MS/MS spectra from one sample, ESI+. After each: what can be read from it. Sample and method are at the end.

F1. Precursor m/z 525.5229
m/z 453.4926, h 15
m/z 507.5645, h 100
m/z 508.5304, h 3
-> Tentative composition C34H69O3+. Another ion of the same compound would help confirm this. Much of the strong signal is not assigned to this ion. It comes off at 65.8 min.

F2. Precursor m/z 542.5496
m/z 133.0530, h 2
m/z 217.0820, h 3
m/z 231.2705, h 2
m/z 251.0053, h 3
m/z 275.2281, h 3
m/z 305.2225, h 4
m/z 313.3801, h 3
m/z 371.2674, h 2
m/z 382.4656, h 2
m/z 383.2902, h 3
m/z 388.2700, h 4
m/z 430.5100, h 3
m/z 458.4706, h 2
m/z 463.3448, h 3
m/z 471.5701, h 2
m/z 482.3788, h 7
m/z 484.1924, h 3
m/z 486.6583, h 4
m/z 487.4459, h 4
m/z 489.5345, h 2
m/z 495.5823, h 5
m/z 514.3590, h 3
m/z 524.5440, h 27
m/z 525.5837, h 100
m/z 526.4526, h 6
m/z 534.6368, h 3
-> Tentative composition C34H72NO3+. This scan alone may not settle the call. It comes off at 65.8 min.

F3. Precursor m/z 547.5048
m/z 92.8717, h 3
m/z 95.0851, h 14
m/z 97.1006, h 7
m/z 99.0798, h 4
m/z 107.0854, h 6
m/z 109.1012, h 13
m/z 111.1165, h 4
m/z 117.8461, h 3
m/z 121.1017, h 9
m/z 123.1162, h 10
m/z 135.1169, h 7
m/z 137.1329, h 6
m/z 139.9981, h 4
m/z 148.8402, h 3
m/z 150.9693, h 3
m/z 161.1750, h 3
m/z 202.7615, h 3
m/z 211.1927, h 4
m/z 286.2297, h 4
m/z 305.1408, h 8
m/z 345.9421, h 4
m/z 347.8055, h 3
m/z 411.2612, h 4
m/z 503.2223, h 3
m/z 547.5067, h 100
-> Tentative composition C34H68NaO3+. Another ion of the same compound would help confirm this. It comes off at 65.8 min.
Peak formulas, by exact mass: 95.0851 = C7H11+ | 97.1006 = C7H13+ | 99.0798 = C6H11O+ | 107.0854 = C8H11+ | 109.1012 = C8H13+ | 111.1165 = C8H15+ | 121.1017 = C9H13+ | 123.1162 = C9H15+ | 135.1169 = C10H15+ | 137.1329 = C10H17+ | 547.5067 = C34H68NaO3+ (precursor)

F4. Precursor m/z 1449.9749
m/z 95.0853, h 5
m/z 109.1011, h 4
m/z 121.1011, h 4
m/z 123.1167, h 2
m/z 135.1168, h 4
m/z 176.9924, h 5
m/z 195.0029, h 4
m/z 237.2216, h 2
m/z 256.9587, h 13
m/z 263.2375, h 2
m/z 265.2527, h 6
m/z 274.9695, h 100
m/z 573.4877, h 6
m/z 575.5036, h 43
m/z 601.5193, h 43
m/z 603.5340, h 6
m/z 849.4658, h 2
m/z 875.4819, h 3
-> Tentative composition C79H144NaO17P2+. It comes off at 65.8 min.
Peak formulas, by exact mass: 95.0853 = C7H11+ | 135.1168 = C10H15+ | 176.9924 = C3H7NaO5P+ | 256.9587 = C3H8NaO8P2+ | 265.2527 = C18H33O+ | 274.9695 = C3H10NaO9P2+

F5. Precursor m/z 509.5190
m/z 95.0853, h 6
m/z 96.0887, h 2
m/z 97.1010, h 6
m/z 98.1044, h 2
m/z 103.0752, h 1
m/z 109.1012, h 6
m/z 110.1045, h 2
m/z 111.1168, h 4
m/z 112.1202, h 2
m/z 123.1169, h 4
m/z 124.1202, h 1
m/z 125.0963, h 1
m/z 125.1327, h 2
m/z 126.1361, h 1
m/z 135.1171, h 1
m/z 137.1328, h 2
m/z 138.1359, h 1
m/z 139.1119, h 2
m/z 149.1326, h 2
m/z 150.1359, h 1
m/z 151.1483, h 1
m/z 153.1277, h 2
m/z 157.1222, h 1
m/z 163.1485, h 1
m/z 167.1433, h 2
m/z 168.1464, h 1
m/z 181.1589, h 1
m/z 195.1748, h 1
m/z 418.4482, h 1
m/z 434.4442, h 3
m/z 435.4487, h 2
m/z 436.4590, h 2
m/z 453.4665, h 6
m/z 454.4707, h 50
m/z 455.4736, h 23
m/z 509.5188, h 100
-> Fragments with one fitting formula: 123.1169 C9H15+, 111.1168 C8H15+, 109.1012 C8H13+, 97.1010 C7H13+, 95.0853 C7H11+. It comes off at 65.8 min.

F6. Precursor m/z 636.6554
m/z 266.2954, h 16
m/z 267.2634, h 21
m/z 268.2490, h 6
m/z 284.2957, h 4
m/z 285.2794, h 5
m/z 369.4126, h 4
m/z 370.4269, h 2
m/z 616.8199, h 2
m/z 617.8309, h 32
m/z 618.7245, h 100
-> Reads as inorganic or metal-containing ion. It comes off at 65.8 min.

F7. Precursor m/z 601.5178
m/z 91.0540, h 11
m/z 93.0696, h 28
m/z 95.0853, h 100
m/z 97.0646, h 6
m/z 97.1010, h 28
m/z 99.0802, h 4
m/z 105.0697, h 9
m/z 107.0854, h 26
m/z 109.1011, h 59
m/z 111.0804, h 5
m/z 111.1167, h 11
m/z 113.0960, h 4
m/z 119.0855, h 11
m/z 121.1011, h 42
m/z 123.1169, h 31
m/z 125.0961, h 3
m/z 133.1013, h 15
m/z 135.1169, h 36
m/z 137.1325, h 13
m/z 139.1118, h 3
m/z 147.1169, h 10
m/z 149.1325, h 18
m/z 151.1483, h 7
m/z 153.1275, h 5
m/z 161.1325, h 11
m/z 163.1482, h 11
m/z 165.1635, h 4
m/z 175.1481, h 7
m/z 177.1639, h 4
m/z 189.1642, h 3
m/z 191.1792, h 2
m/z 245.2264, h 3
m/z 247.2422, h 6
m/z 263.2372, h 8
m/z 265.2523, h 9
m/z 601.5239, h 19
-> Tentative composition C39H69O4+. It comes off at 65.8 min.
Peak formulas, by exact mass: 91.0540 = C7H7+ | 93.0696 = C7H9+ | 95.0853 = C7H11+ | 97.0646 = C6H9O+ | 97.1010 = C7H13+ | 105.0697 = C8H9+ | 107.0854 = C8H11+ | 109.1011 = C8H13+ | 111.0804 = C7H11O+ | 111.1167 = C8H15+ | 119.0855 = C9H11+ | 121.1011 = C9H13+ | 123.1169 = C9H15+ | 133.1013 = C10H13+ | 135.1169 = C10H15+ | 137.1325 = C10H17+ | 147.1169 = C11H15+ | 149.1325 = C11H17+ | 151.1483 = C11H19+ | 153.1275 = C10H17O+ | 161.1325 = C12H17+ | 163.1482 = C12H19+ | 175.1481 = C13H19+ | 177.1639 = C13H21+ | 247.2422 = C18H31+ | 263.2372 = C18H31O+ | 265.2523 = C18H33O+ | 601.5239 = C39H69O4+ (precursor)

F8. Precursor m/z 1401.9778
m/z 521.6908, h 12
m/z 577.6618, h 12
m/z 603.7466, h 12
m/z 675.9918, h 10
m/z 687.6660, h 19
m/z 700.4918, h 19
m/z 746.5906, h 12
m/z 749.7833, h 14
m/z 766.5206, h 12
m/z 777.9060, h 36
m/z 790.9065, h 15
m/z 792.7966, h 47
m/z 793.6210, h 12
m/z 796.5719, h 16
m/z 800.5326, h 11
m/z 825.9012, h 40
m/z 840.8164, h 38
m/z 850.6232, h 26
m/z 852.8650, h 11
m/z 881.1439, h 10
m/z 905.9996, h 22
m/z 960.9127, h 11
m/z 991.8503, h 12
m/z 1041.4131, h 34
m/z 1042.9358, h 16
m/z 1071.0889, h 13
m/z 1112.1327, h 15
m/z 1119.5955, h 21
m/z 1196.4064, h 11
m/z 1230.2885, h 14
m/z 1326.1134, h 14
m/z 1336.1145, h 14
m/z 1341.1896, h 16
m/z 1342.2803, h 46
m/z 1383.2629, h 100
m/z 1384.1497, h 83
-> Tentative composition C77H143O17P2+. Another ion of the same compound would help confirm this. Much of the strong signal is not assigned to this ion. It comes off at 65.9 min.

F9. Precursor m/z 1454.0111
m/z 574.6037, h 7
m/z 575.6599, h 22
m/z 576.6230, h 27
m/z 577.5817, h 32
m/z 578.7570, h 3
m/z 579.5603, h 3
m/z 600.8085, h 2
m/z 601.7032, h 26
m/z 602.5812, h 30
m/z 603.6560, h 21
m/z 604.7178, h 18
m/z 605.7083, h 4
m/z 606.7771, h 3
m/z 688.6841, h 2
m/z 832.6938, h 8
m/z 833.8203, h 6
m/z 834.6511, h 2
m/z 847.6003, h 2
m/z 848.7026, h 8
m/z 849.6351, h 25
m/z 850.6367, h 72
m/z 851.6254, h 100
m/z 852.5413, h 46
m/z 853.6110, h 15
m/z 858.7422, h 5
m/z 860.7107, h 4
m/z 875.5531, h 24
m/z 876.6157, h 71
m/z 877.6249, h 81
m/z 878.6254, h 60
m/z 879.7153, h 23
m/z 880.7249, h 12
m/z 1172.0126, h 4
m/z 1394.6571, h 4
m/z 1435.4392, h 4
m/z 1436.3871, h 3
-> Tentative composition C81H147O17P2+. Another ion of the same compound would help confirm this. Much of the strong signal is not assigned to this ion. It comes off at 65.9 min.

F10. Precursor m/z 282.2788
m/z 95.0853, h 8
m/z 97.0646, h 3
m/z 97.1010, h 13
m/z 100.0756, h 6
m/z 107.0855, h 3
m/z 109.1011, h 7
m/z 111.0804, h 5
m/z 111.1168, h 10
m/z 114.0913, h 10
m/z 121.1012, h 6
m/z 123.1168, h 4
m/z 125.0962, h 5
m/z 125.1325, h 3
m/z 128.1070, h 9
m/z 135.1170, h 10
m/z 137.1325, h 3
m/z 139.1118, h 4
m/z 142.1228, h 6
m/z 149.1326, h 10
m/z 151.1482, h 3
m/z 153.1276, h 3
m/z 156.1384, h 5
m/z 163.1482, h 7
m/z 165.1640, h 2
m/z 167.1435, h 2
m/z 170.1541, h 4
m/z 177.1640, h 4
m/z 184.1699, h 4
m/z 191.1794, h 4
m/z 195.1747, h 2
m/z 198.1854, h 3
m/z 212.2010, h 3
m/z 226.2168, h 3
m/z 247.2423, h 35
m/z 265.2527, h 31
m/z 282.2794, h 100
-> A weak lead: FA 18:1 amide, C18H35NO, [M+H]+. It comes off at 65.9 min.
Peak formulas, by exact mass: 95.0853 = C7H11+ | 97.0646 = C6H9O+ | 97.1010 = C7H13+ | 100.0756 = C5H10NO+ | 107.0855 = C8H11+ | 109.1011 = C8H13+ | 111.0804 = C7H11O+ | 111.1168 = C8H15+ | 114.0913 = C6H12NO+ | 121.1012 = C9H13+ | 123.1168 = C9H15+ | 125.0962 = C8H13O+ | 125.1325 = C9H17+ | 128.1070 = C7H14NO+ | 135.1170 = C10H15+ | 137.1325 = C10H17+ | 139.1118 = C9H15O+ | 142.1228 = C8H16NO+ | 149.1326 = C11H17+ | 151.1482 = C11H19+ | 153.1276 = C10H17O+ | 156.1384 = C9H18NO+ | 165.1640 = C12H21+ | 167.1435 = C11H19O+ | 170.1541 = C10H20NO+ | 184.1699 = C11H22NO+ | 195.1747 = C13H23O+ | 198.1854 = C12H24NO+ | 212.2010 = C13H26NO+ | 226.2168 = C14H28NO+ | 247.2423 = C18H31+ | 265.2527 = C18H33O+ | 282.2794 = C18H36NO+ (precursor)

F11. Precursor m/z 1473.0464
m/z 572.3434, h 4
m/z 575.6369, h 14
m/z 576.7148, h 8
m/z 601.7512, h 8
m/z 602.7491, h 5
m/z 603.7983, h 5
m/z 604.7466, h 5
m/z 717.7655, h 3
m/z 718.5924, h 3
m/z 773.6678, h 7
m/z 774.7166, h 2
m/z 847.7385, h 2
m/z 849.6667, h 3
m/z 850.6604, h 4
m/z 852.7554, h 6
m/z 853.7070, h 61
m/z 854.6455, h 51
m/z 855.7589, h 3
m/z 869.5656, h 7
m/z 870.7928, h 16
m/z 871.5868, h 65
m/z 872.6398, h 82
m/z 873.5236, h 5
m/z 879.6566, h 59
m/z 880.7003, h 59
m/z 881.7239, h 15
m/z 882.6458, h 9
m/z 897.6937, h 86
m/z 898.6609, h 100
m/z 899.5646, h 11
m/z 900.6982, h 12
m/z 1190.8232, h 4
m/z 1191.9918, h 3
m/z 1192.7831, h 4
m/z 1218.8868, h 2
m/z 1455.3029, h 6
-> Tentative composition C81H152NO17P2+. This scan alone may not settle the call. Much of the strong signal is not assigned to this ion. It comes off at 66.0 min.

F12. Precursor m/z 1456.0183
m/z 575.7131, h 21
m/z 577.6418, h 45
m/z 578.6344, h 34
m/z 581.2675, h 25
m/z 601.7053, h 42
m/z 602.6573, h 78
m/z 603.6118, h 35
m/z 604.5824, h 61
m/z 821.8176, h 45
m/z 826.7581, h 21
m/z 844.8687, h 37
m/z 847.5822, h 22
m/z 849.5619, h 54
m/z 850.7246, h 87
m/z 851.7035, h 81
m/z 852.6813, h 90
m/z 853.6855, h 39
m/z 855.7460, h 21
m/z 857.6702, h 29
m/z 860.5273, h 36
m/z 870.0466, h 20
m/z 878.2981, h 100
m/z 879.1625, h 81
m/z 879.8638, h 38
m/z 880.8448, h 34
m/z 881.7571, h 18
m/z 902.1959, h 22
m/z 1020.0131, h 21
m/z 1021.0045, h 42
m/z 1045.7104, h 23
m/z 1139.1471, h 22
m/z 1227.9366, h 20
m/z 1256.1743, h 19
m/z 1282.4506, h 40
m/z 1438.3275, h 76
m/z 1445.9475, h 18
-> Tentative composition C81H149O17P2+. Another ion of the same compound would help confirm this. Much of the strong signal is not assigned to this ion. It comes off at 66.0 min.

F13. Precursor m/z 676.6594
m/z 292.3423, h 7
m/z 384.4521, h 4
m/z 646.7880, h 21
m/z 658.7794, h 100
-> Composition C44H86NO3+; not identified further. This scan alone may not settle the call. Much of the strong signal is not assigned to this ion. It comes off at 66.2 min.

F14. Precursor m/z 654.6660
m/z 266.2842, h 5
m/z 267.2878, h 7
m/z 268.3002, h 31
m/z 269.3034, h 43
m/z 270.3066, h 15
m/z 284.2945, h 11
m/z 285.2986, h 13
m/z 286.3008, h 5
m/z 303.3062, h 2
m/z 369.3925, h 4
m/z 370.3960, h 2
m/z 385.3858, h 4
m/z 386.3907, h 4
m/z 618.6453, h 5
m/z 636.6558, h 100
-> Composition C42H86NO3+; not identified further. The selected precursor is its M+2 isotope peak. It comes off at 66.2 min.

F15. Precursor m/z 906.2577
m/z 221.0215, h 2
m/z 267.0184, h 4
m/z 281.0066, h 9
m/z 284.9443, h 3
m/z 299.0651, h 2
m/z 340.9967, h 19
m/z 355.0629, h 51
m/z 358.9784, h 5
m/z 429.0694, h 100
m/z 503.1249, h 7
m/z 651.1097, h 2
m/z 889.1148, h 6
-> Reads as siloxane background ion. This scan alone may not settle the call. It comes off at 66.4 min.

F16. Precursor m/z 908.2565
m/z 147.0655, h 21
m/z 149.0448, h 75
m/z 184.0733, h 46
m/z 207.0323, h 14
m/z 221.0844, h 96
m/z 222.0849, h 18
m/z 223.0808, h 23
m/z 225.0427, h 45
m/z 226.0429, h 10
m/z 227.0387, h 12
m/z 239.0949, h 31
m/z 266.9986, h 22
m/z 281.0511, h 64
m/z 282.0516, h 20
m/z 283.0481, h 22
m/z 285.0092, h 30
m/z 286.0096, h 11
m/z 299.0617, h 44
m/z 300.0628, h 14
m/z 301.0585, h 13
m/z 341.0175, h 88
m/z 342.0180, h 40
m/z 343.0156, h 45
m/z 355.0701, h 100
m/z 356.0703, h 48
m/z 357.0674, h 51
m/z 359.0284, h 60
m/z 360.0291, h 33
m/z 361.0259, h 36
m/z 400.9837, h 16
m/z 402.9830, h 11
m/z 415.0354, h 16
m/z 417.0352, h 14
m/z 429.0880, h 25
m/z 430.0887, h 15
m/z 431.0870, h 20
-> Fragments with one fitting formula: 149.0448 C5H9O5+, 147.0655 C6H11O4+. It comes off at 66.4 min.

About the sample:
Species: Homo sapiens
Mass spectrometer: LTQ Orbitrap Velos
Method: lipidomics, positive mode
Treatment: MERS-CoV delta16 mutant infection
Material: Calu-3 2B4 cells
Time: 12 hours
Study: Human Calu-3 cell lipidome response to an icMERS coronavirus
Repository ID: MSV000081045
